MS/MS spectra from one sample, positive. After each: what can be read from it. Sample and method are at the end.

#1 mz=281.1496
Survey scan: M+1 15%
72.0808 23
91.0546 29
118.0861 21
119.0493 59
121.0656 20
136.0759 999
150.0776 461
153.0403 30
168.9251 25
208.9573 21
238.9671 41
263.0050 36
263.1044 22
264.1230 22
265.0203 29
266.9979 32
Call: [M+H]+ of C14H20N2O4; a weak lead is Tyrosyl-Valine, CC(C)C(NC(=O)C(N)Cc1ccc(O)cc1)C(=O)O or something close to it. Likely class: Carboxylic acids and derivatives. Eluted at 3.9 min. Collision energy 32.
Structure candidates for C14H20N2O4 [M+H]+, most likely first: 10% Tyrosyl-Valine, CC(C)C(NC(=O)C(N)Cc1ccc(O)cc1)C(=O)O; 90% something else
Peak assignments: 119.0493 C8H7O+ loss of C6H14N2O3; 136.0759 C8H10NO+ loss of C6H11NO3

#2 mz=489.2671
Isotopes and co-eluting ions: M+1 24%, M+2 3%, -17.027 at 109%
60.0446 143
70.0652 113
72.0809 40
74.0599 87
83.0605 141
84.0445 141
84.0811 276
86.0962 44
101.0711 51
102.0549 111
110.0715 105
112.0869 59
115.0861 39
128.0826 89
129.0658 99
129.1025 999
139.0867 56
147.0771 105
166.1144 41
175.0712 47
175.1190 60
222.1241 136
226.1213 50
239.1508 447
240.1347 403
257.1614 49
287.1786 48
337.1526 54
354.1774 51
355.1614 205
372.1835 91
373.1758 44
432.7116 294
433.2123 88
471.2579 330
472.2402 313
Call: Neutral losses: NH3 to 472.2402, H2O to 471.2579. Tentative formulas, best first: C20H37N6O8+ (score 0.59, explains 84%); C23H38N4NaO6+ (score 0.08, explains 78%). Under C20H37N6O8+: fragment formulas: 472.2402 C20H34N5O8+, 471.2579 C20H35N6O7+, 355.1614 C15H23N4O6+, 354.1774 C15H24N5O5+, 257.1614 C11H21N4O3+, 240.1347 C11H18N3O3+, 239.1508 C11H19N4O2+, 222.1241 C11H16N3O2+, 175.1190 C6H15N4O2+, 175.0712 C6H11N2O4+, 147.0771 C5H11N2O3+, 139.0867 C7H11N2O+, 129.1025 C6H13N2O+, 129.0658 C5H9N2O2+, 128.0826 C5H10N3O+, 112.0869 C5H10N3+, 110.0715 C5H8N3+, 102.0549 C4H8NO2+, 101.0711 C4H9N2O+, 86.0962 C5H12N+, 84.0811 C5H10N+, 84.0445 C4H6NO+, 83.0605 C4H7N2+, 74.0599 C3H8NO+, 70.0652 C4H8N+, 60.0446 C2H6NO+. Eluted at 3.9 min. Collision energy 32.

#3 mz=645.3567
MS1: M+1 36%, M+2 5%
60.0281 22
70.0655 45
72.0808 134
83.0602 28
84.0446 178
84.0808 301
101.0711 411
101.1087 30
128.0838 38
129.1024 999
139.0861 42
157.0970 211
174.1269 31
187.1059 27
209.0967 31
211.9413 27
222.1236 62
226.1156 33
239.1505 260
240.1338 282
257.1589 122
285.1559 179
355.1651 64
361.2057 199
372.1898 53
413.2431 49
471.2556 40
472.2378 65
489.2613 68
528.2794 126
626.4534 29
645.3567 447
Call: Low-mass fragments fit 157.0970 C7H13N2O2+, 129.1024 C6H13N2O+, 101.0711 C4H9N2O+, 84.0808 C5H10N+, 84.0446 C4H6NO+, 72.0808 C4H10N+. Eluted at 3.9 min. Collision energy 32.

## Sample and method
Organism or sample type: Homo sapiens
Mass spectrometer: Thermo Q Exactive HF-X Orbitrap
Run details: clinical group: low semen quality; birth outcome: Live birth; material: seminal plasma; chromatography: Reversed phase; Acquity UPLC HSS T3 C18 (100 x 2.1mm, 1.8um); seminal quality: LSQ
Project: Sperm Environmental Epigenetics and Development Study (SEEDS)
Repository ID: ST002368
